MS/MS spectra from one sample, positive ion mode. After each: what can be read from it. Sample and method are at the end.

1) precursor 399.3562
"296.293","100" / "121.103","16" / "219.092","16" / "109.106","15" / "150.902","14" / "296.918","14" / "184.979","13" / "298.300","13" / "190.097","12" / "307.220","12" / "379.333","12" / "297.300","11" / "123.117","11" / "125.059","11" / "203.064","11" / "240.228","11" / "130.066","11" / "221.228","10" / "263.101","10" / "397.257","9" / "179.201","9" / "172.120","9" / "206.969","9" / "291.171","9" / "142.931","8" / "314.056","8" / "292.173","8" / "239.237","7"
Ion C23H47N2O3+, likely [M+H]+ of C23H46N2O3; structure open. It comes off at 405 s.

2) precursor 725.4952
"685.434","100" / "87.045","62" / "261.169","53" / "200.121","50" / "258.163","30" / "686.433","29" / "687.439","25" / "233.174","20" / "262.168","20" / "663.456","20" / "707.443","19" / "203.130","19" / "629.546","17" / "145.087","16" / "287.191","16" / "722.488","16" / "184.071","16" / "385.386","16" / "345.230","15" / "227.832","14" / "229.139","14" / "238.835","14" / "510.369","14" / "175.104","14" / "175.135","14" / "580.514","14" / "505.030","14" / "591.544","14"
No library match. No confident formula. Fragments with one fitting formula: 87.045 C4H7O2+. It comes off at 598 s.

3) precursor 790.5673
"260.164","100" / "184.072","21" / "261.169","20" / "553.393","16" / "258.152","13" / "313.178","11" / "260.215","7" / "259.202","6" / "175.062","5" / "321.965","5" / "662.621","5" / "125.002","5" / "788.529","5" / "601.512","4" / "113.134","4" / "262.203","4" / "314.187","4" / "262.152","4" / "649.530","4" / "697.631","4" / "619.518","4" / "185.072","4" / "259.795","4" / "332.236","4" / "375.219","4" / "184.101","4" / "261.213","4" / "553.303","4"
Tentative composition C42H81NO10P+. This scan alone may not settle the call. It comes off at 658 s.
Peak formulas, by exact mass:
184.072 C5H15NO4P+
260.164 C16H22NO2+
262.203 C13H28NO4+
314.187 C16H29NO3P+

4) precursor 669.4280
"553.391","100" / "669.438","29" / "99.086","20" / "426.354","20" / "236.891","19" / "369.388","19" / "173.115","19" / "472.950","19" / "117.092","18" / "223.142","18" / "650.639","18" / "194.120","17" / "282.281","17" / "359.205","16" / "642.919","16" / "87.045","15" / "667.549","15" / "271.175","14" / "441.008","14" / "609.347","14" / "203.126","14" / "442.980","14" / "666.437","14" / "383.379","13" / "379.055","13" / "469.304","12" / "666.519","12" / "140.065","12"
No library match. No confident formula. Fragments with one fitting formula: 117.092 C6H13O2+, 87.045 C4H7O2+. It comes off at 668 s.

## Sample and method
MS platform: maXis
Study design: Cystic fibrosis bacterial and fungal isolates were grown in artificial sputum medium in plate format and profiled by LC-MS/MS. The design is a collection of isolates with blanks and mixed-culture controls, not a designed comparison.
Run type: blank
Study: CF Strains ASM Media
MassIVE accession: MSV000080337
